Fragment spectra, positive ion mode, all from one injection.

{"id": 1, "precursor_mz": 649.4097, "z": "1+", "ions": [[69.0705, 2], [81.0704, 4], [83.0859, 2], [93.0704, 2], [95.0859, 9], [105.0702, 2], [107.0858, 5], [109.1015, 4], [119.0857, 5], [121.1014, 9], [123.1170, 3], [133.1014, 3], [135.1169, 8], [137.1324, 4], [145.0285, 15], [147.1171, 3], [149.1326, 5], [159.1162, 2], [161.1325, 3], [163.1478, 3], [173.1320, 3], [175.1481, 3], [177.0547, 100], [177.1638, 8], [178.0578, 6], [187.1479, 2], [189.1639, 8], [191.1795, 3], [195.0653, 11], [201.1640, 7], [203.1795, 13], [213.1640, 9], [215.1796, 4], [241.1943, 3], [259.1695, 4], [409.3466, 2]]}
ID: Fragments with one fitting formula: 135.1169 C10H15+, 121.1014 C9H13+, 119.0857 C9H11+, 107.0858 C8H11+, 95.0859 C7H11+. No confident formula. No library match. Observed at 396 s.

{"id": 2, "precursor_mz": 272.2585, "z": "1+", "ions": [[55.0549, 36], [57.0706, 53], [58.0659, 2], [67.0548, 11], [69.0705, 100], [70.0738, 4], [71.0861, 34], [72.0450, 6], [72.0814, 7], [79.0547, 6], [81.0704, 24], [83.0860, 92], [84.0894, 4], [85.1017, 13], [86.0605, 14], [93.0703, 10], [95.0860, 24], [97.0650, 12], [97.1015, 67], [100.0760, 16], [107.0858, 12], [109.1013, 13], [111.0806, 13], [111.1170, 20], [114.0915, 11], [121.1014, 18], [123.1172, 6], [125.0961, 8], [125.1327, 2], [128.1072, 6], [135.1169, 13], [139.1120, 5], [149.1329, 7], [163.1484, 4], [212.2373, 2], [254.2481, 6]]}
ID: Fragments with one fitting formula: 128.1072 C7H14NO+, 114.0915 C6H12NO+, 111.1170 C8H15+, 100.0760 C5H10NO+, 97.1015 C7H13+, 86.0605 C4H8NO+, 85.1017 C6H13+, 83.0860 C6H11+, 72.0814 C4H10N+, 72.0450 C3H6NO+, 71.0861 C5H11+, 67.0548 C5H7+. No confident formula. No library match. Observed at 396 s.

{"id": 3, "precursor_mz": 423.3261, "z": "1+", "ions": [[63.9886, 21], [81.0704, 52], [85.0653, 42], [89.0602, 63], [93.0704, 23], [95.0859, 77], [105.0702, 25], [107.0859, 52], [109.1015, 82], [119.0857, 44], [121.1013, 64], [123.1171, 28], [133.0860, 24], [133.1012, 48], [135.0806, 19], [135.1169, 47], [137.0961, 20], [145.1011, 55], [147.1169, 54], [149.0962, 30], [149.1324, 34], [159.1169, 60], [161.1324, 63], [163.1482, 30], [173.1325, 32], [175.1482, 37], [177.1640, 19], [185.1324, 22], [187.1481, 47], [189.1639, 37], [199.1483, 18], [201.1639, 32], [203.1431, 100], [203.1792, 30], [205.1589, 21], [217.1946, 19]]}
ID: Fragments with one fitting formula: 173.1325 C13H17+, 163.1482 C12H19+, 161.1324 C12H17+, 159.1169 C12H15+, 149.1324 C11H17+, 149.0962 C10H13O+, 147.1169 C11H15+, 145.1011 C11H13+, 137.0961 C9H13O+, 135.1169 C10H15+, 135.0806 C9H11O+, 133.1012 C10H13+, 133.0860 C6H13O3+, 123.1171 C9H15+, 121.1013 C9H13+, 119.0857 C9H11+, 109.1015 C8H13+, 107.0859 C8H11+, 105.0702 C8H9+, 95.0859 C7H11+, 93.0704 C7H9+, 89.0602 C4H9O2+, 85.0653 C5H9O+, 81.0704 C6H9+. No confident formula. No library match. Observed at 397 s.

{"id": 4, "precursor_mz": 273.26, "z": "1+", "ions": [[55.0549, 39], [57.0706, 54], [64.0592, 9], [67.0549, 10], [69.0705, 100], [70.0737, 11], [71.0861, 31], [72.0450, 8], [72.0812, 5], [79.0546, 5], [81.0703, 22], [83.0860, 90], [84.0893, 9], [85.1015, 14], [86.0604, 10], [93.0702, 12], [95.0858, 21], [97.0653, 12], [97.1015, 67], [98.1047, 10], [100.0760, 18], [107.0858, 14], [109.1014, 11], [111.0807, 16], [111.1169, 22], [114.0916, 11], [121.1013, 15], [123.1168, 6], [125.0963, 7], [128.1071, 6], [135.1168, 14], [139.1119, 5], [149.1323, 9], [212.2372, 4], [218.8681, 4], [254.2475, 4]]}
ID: Fragments with one fitting formula: 93.0702 C7H9+, 85.1015 C6H13+, 83.0860 C6H11+, 81.0703 C6H9+, 72.0450 C3H6NO+, 71.0861 C5H11+, 69.0705 C5H9+. No confident formula. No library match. Observed at 397 s.

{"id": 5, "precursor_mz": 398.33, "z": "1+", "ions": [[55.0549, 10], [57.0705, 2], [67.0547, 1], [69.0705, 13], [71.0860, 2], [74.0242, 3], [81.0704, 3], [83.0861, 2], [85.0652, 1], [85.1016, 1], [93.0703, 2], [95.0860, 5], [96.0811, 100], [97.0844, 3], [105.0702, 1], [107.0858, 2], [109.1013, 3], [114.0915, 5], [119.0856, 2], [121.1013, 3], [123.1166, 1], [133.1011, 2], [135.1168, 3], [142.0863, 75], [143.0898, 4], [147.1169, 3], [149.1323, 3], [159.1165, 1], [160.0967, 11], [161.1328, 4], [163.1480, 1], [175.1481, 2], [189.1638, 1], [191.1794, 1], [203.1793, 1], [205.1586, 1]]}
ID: Fragments with one fitting formula: 160.0967 C7H14NO3+, 142.0863 C7H12NO2+, 114.0915 C6H12NO+, 96.0811 C6H10N+, 95.0860 C7H11+. No confident formula. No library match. Observed at 397 s.

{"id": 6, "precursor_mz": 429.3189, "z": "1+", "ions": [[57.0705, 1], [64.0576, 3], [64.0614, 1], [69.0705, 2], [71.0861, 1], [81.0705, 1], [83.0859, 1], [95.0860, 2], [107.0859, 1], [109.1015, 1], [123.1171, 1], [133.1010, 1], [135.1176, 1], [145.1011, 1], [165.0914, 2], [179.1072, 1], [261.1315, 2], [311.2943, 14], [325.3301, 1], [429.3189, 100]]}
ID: Fragments with one fitting formula: 165.0914 C10H13O2+, 123.1171 C9H15+, 109.1015 C8H13+, 107.0859 C8H11+, 95.0860 C7H11+, 71.0861 C5H11+, 69.0705 C5H9+. No confident formula. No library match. Observed at 398 s.

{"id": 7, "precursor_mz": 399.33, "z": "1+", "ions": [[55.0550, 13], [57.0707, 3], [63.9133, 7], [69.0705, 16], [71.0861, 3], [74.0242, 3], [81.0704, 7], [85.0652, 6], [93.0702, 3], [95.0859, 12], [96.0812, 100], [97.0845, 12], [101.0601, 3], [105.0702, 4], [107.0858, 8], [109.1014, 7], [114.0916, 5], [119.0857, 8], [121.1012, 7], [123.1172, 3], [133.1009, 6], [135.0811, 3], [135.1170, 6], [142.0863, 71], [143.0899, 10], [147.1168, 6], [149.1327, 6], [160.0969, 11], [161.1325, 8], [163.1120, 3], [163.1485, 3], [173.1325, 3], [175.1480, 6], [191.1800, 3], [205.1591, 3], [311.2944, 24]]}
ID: Ion formula C23H44NO4+; adduct and structure open. The selected precursor is its M+1 isotope peak. Observed at 398 s.

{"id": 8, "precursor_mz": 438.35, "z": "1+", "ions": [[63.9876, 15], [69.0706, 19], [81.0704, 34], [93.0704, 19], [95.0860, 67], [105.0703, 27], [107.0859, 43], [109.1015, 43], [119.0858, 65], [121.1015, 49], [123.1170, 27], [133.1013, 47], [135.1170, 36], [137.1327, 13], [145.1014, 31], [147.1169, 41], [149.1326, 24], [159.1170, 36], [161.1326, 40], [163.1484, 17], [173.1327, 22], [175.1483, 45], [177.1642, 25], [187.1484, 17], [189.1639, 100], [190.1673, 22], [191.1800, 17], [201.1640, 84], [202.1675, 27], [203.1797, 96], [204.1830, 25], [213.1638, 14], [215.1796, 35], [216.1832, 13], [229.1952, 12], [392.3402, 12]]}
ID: Fragments with one fitting formula: 173.1327 C13H17+, 163.1484 C12H19+, 161.1326 C12H17+, 159.1170 C12H15+, 149.1326 C11H17+, 147.1169 C11H15+, 145.1014 C11H13+, 137.1327 C10H17+, 135.1170 C10H15+, 133.1013 C10H13+, 123.1170 C9H15+, 121.1015 C9H13+, 119.0858 C9H11+, 109.1015 C8H13+, 107.0859 C8H11+, 105.0703 C8H9+, 95.0860 C7H11+, 93.0704 C7H9+, 81.0704 C6H9+. No confident formula. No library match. Observed at 399 s.

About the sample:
Organism or sample type: Euphorbiaceae
Acquired on: Q-Exactive Plus
Preparation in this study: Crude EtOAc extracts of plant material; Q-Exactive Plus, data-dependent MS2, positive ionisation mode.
Extract: ethyl acetate
Setting: New Caledonia
Method: Q-Exactive Plus, ddMS2, positive mode
Material: plant crude extract
Data set: New Caledonian Euphorbiaceae part1
Tags: euphorbiaceae, new-caledonia
Repository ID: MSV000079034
